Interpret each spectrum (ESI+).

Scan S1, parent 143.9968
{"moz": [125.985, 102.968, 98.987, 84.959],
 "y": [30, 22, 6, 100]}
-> Likely inorganic or metal-containing ion. Estimated probability 0.80. Elutes at 13 s.

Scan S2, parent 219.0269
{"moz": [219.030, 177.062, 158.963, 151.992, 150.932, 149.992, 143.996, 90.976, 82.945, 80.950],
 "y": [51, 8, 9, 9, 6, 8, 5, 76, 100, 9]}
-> Likely inorganic or metal-containing ion. Estimated probability 0.80. Elutes at 14 s.

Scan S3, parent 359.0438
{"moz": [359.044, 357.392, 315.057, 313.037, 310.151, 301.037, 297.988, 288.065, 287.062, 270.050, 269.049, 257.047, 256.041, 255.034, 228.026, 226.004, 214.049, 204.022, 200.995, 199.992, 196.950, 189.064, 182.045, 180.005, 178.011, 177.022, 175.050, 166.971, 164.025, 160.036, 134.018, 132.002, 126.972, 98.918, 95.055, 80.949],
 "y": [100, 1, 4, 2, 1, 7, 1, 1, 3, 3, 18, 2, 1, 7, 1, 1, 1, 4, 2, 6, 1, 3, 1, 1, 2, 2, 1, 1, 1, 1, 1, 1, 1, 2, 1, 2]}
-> Candidate ion formulas, none certain: C15H11N4O5S+ (90% of fragment height). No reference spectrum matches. Elutes at 15 s.

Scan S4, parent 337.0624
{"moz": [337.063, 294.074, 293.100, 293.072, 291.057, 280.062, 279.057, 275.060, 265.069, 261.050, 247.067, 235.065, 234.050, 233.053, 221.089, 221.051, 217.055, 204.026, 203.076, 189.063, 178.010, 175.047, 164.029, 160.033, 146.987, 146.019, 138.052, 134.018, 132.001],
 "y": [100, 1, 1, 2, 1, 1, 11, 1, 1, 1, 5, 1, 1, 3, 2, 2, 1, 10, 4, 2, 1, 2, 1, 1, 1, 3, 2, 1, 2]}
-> Tentatively Uric acid, O=c1[nH]c(=O)c2[nH]c(O)nc2[nH]1 (C5H4N4O3, [2M+H]+). Another ion of the same compound would help confirm this. Estimated probability 0.51. Elutes at 18 s.
Annotated peaks: 337.063: precursor | 293.072: C9H9N8O4+ loss of CO2 | 291.057: C9H7N8O4+ loss of CH2O2 | 279.057: C8H7N8O4+ loss of C2H2O2 | 265.069: C9H9N6O4+ loss of CN2O2 | 261.050: C8H5N8O3+ loss of C2H4O3 | 247.067: C8H7N8O2+ loss of C2H2O4

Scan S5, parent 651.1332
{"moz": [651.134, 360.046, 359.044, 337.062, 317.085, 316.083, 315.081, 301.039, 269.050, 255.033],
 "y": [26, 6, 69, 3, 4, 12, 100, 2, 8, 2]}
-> Candidate ion formulas, none certain: C32H27O15+ (94% of fragment height). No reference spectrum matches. Elutes at 19 s.

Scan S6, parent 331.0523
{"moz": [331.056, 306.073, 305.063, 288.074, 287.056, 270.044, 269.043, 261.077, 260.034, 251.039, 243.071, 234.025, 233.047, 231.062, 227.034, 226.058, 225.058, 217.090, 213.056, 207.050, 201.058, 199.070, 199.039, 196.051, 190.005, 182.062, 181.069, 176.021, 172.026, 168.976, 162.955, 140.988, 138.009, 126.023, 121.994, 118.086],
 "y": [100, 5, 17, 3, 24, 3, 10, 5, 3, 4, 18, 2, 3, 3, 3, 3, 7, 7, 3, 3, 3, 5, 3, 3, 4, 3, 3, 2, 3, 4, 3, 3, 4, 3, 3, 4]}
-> Best ion formula, uncertain: C10H16KN2O8+. Another ion of the same compound would help confirm this. Elutes at 19 s.

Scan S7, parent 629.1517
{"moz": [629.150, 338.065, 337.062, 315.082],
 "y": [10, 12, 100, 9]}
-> Candidate ion formulas, none certain: C30H29O15+ (95% of fragment height). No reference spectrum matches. Elutes at 19 s.

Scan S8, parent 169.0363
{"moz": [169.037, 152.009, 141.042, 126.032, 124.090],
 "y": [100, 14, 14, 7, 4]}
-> [M+H]+ of C5H4N4O3, probably Uric acid, O=c1[nH]c(=O)c2[nH]c(O)nc2[nH]1. Likely class: Imidazopyrimidines. Estimated probability 0.87. Elutes at 22 s.
Structure candidates for C5H4N4O3 [M+H]+, most likely first: 0.87 Uric acid, O=c1[nH]c(=O)c2[nH]c(O)nc2[nH]1 | 0.04 2,4-dihydro-1H-pyrazolo[4,3-d]pyrimidine-3,5,7-trione, O=c1[nH]c(=O)c2[nH][nH]c(=O)c2[nH]1 | 0.09 not listed
Annotated peaks: 169.037: precursor | 141.042: C4H5N4O2+ loss of CO | 126.032: C4H4N3O2+ loss of HNCO

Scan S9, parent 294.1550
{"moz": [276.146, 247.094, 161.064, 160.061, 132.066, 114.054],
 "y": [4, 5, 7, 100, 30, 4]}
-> Ion C12H24NO7+, likely [M+H]+ of C12H23NO7; structure open. Likely class: Carboxylic acids and derivatives. Estimated probability 0.77. Elutes at 27 s.
Annotated peaks: 160.061: C6H10NO4+ loss of C6H14O3 | 132.066: C5H10NO3+ loss of C7H14O4 | 114.054: C5H8NO2+ loss of C7H16O5

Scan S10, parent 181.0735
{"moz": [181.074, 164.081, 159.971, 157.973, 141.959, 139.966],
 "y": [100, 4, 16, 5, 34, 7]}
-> The ion is C7H9N4O2+. This scan alone may not settle the call. Elutes at 107 s.

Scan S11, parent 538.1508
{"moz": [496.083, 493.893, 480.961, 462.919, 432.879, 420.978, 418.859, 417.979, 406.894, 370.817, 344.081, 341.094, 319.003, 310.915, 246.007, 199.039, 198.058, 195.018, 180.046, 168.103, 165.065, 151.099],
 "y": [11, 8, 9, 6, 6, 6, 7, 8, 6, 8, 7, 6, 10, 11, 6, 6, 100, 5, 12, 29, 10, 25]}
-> Best ion formula, uncertain: C23H28N3O10S+. Estimated probability 0.58. Elutes at 132 s.
Annotated peaks: 344.081: C14H18NO7S+ loss of C9H10N2O3 | 319.003: C13H7N2O6S+ | 246.007: C8H8NO6S+ | 198.058: C9H12NO2S+ | 168.103: C9H14NO2+ | 165.065: C8H9N2O2+

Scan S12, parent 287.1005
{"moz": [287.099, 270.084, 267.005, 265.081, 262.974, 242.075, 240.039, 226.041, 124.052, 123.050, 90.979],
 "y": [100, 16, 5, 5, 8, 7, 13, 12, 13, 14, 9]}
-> The ion is C13H16N2NaO4+. This scan alone may not settle the call. Elutes at 133 s.

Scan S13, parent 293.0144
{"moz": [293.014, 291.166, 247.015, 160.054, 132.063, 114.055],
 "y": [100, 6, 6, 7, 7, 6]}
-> The ion is C9H10N4NaO2S2+. Another ion of the same compound would help confirm this. Elutes at 147 s.

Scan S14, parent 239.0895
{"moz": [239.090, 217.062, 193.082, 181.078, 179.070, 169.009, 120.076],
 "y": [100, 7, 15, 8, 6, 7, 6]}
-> The ion is C12H15O5+. This scan alone may not settle the call. Elutes at 160 s.

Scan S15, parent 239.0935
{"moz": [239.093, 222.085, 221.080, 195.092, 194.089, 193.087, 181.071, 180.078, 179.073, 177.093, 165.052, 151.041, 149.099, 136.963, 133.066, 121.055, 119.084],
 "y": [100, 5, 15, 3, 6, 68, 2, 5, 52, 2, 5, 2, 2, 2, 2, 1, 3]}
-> Ion C12H15O5+, likely [M+H]+ of C12H14O5; structure open. This scan alone may not settle the call. Estimated probability 0.90. Elutes at 161 s.
Structure candidates for C12H14O5 [M+H]+, most likely first: 0.32 3-carboxy-4-methyl-5-propylene-2-furanpropanoic acid, CC=Cc1oc(CCC(=O)O)c(C(=O)O)c1C | 0.13 3,4-dimethyl-5-carboxyethyl-2-furanacrylic acid, Cc1c(C=CC(=O)O)oc(CCC(=O)O)c1C | 0.03 CC1=CC(=O)C(CC(=O)O)(CC(=O)O)C(C)=C1 | 0.03 CC1=CC=C(C)C(CC(=O)O)(CC(=O)O)C1=O | 0.49 not listed
Annotated peaks: 239.093: precursor | 221.080: C12H13O4+ loss of H2O | 193.087: C11H13O3+ loss of CH2O2

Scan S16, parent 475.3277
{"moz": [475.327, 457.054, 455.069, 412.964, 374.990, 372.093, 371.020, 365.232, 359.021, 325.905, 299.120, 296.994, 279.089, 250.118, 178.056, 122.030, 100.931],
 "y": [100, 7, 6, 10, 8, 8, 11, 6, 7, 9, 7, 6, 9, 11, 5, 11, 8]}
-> The ion is C24H44N4NaO4+. Another ion of the same compound would help confirm this. Elutes at 161 s.

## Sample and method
Organism or sample type: Homo sapiens
MS platform: maXis
Preparation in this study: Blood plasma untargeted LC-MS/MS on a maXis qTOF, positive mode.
This injection: time: 360 min after dosing; clinical group: before antibiotics; material: blood plasma; method: LC-MS/MS positive mode maXis; treatment: probe drugs (omeprazole, dextromethorphan, caffeine, midazolam)
Data set: INN - Drug Metabolism Blood
Tags: blood, human, mass spectrometry, metabolomics, untargeted, drug metabolism
Accession: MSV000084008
